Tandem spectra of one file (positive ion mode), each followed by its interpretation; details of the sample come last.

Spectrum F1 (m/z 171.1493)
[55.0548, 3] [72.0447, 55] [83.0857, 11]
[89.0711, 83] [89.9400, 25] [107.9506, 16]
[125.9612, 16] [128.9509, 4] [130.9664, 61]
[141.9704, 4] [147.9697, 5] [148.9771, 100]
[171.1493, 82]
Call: Best ion formula, uncertain: C9H19N2O+. tR 78 s.

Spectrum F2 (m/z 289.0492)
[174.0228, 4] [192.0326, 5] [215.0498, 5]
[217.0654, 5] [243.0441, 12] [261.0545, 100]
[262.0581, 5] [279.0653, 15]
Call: Losses from the precursor: CO to 261.0545, CH2O2 to 243.0441. tR 52 s.

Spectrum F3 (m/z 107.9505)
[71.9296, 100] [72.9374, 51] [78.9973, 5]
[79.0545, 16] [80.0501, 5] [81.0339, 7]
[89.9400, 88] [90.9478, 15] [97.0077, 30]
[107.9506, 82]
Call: Likely inorganic or metal-containing ion. tR 44 s.

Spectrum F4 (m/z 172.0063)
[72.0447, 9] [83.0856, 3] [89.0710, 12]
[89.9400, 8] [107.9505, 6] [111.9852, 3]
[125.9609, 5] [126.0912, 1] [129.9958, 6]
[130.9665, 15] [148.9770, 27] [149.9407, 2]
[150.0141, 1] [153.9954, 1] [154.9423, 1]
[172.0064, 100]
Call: Losses from the precursor: C2H2O to 129.9958, C2H4O2 to 111.9852. Best ion formula, uncertain: C6H6NO3S+. The call may need more than this one scan. tR 82 s.

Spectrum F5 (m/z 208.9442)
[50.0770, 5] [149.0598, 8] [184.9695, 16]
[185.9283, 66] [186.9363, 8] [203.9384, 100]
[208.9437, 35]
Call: Likely inorganic or metal-containing ion. tR 46 s.

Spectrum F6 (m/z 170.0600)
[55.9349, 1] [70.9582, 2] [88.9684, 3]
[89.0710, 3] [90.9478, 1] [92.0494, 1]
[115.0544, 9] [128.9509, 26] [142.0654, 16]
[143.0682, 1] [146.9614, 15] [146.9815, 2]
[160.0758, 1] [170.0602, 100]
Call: Losses from the precursor: CO to 142.0654. [M+H-H2O]+ of C11H9NO2; best candidate, uncertain: Indoleacrylic acid, O=C(O)C=Cc1c[nH]c2ccccc12. tR 52 s.

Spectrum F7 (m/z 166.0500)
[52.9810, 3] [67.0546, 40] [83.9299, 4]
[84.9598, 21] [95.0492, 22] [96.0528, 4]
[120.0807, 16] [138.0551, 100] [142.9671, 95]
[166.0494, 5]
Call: Losses from the precursor: CO to 138.0551. Ion formula C8H8NO3+; adduct and structure open. A better scan would help confirm this. tR 74 s.

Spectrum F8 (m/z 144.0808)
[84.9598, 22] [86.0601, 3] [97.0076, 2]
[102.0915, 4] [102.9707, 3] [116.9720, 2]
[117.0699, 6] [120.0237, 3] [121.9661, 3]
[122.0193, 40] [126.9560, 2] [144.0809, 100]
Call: Losses from the precursor: HCN to 117.0699. Best ion formula, uncertain: C10H10N+. May be an in-source fragment. tR 51 s.

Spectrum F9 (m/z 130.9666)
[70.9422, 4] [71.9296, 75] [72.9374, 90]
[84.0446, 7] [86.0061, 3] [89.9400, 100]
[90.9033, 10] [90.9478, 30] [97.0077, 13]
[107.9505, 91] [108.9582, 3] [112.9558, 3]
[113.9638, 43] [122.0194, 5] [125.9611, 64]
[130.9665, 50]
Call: Probably not a sample metabolite as such: iron adduct ion, FeC2H5NO2+. tR 64 s.

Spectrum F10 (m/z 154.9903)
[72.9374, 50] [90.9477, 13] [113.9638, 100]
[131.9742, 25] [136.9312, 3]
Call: Likely inorganic or metal-containing ion. tR 68 s.

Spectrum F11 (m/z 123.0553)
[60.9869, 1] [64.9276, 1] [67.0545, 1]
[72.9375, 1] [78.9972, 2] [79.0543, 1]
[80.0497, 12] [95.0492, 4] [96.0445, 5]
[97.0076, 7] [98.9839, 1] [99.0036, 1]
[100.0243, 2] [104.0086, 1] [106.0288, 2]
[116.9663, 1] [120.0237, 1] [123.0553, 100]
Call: Losses from the precursor: NH3 to 106.0288, HCN to 96.0445, HNCO to 80.0497. [M+H]+ of C6H6N2O, probably Nicotinamide, NC(=O)c1cccnc1. Class: Pyridines and derivatives. tR 50 s.
Chance of each structure for C6H6N2O [M+H]+: Nicotinamide, NC(=O)c1cccnc1: 0.87; none of these: 0.13

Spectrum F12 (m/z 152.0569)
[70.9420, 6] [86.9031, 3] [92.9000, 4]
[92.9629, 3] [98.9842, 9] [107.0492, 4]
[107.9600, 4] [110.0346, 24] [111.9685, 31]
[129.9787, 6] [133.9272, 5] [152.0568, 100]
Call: Ion formula C5H6N5O+; adduct and structure open. tR 44 s.

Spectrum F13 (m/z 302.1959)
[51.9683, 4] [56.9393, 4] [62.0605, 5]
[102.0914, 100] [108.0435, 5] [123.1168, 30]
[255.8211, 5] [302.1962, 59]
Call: Tentatively CC1(C)CC(OC(=O)CCC(=O)O)CC(C)(C)N1CCO or a related isomer (C15H27NO5, [M+H]+). tR 82 s.
Chance of each structure for C15H27NO5 [M+H]+: CC1(C)CC(OC(=O)CCC(=O)O)CC(C)(C)N1CCO: 0.41; none of these: 0.59

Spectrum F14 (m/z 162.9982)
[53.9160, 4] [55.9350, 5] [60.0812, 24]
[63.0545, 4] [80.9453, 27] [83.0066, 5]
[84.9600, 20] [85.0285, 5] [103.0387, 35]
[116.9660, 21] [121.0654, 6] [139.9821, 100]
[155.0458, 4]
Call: Likely inorganic or metal-containing ion. tR 66 s.

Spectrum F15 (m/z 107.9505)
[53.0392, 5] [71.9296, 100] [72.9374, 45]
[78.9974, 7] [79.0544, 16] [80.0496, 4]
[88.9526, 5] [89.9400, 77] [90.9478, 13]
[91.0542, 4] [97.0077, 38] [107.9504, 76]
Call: Likely inorganic or metal-containing ion. tR 75 s.

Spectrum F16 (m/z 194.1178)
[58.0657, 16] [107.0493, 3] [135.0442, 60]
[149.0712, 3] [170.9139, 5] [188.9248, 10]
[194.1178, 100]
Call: Losses from the precursor: C3H9N to 135.0442. Tentatively (4-carboxyphenyl)methyl-trimethylazanium, C[N+](C)(C)Cc1ccc(C(=O)O)cc1 or a related isomer (C11H16NO2, [M]+). Class: Benzene and substituted derivatives. tR 61 s.
Chance of each structure for C11H16NO2 [M]+: (4-carboxyphenyl)methyl-trimethylazanium, C[N+](C)(C)Cc1ccc(C(=O)O)cc1: 0.39; (3-carboxyphenyl)methyl-trimethylazanium, C[N+](C)(C)Cc1cccc(C(=O)O)c1: 0.03; none of these: 0.58

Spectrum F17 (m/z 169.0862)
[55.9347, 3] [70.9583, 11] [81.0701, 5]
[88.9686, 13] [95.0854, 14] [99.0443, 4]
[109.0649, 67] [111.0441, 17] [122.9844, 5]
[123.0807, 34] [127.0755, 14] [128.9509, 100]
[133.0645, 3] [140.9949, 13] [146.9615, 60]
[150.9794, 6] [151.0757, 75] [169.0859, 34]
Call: Losses from the precursor: H2O to 151.0757, CH2O2 to 123.0807, C2H4O2 to 109.0649, C2H2O3 to 95.0854. Ion formula C9H13O3+; adduct and structure open. tR 62 s.
Chance of each structure for C9H12O3 [M+H]+: 3-methyl-2-(3-oxobutyl)-2H-furan-5-one, CC(=O)CCC1OC(=O)C=C1C: 0.16; CC(=O)CCC1=C(C)COC1=O (in silico): 0.04; 3,5-dimethyl-5-(2-oxopropyl)furan-2-one, CC(=O)CC1(C)C=C(C)C(=O)O1: 0.03; none of these: 0.77

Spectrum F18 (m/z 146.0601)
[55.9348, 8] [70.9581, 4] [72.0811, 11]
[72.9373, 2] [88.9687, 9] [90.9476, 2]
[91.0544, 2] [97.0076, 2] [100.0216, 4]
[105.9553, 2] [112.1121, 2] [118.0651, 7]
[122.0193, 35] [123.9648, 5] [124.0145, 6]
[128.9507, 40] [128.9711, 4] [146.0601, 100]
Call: Losses from the precursor: CO to 118.0651. Ion formula C9H8NO+; adduct and structure open. tR 83 s.

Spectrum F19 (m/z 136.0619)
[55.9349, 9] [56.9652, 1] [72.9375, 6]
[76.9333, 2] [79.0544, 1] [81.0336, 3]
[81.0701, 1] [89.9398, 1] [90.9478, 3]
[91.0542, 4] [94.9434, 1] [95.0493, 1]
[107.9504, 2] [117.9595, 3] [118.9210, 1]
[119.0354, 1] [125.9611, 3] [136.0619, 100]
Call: Likely inorganic or metal-containing ion. tR 53 s.

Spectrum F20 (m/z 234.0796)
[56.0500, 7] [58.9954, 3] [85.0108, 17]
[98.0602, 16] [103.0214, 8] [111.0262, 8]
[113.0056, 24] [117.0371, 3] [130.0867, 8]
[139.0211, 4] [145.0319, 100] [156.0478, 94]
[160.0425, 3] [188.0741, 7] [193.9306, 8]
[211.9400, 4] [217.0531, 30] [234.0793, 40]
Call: Losses from the precursor: NH3 to 217.0531. C9H16NO4S+; most likely C9H15NO4S as [M+H]+. No structure assigned. Class: Carboxylic acids and derivatives. A better scan would help confirm this. tR 48 s.
Chance of each structure for C9H15NO4S [M+H]+: COC(=O)CCCC1NC(C(=O)O)CS1 (in silico): 0.10; COC1COCCC12NC(C(=O)O)CS2: 0.06; COC(=O)CCC1(C)NC(C(=O)O)CS1 (in silico): 0.04; none of these: 0.80

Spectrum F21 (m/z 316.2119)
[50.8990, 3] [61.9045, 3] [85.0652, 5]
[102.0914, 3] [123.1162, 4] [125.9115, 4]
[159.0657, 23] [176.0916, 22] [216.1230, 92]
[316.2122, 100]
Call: [M+H]+ of C16H29NO5; best candidate, uncertain: COC(=O)CCC(=O)OCCN1C(C)(C)CC(O)CC1(C)C. tR 80 s.
Chance of each structure for C16H29NO5 [M+H]+: COC(=O)CCC(=O)OCCN1C(C)(C)CC(O)CC1(C)C: 0.64; C=C(CC(=O)OC)OOCCN1C(C)(C)CC(O)CC1(C)C: 0.06; COC(=O)CCC(=O)OCCN1C(C)(C)CCC(O)C1(C)C: 0.03; none of these: 0.27

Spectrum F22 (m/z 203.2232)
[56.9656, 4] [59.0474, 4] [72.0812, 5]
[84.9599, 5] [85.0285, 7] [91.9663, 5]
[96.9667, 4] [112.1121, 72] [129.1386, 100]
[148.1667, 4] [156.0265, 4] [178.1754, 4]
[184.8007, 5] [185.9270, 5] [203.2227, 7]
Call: [M+H]+ of C10H26N4, probably Spermine, NCCCNCCCCNCCCN. Class: Organonitrogen compounds. tR 72 s.
Chance of each structure for C10H26N4 [M+H]+: Spermine, NCCCNCCCCNCCCN: 0.90; none of these: 0.10

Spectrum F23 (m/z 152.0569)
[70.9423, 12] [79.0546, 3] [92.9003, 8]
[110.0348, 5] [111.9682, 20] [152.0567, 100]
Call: Ion formula C5H6N5O+; adduct and structure open. A better scan would help confirm this. tR 74 s.

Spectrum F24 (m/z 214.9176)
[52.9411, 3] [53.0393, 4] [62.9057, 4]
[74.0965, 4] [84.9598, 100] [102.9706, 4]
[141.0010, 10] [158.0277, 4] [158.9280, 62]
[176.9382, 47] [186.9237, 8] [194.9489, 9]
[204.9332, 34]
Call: Likely inorganic or metal-containing ion. tR 69 s.

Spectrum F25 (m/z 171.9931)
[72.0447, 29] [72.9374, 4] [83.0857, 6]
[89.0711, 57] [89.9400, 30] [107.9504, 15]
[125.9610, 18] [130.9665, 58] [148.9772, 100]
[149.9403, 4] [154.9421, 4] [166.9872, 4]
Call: Likely inorganic or metal-containing ion. tR 74 s.

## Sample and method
Organism or sample type: Mus musculus
Mass spectrometer: Q Exactive
Preparation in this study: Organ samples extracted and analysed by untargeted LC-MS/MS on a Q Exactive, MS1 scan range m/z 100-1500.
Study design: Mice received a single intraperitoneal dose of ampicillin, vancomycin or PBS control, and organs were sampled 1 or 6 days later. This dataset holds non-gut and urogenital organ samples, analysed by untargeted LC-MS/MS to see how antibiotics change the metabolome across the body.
Sex: female
Material: lung
Data set: ABX 3D Mouse Plates 22-28
Tags: 3DMouse
Repository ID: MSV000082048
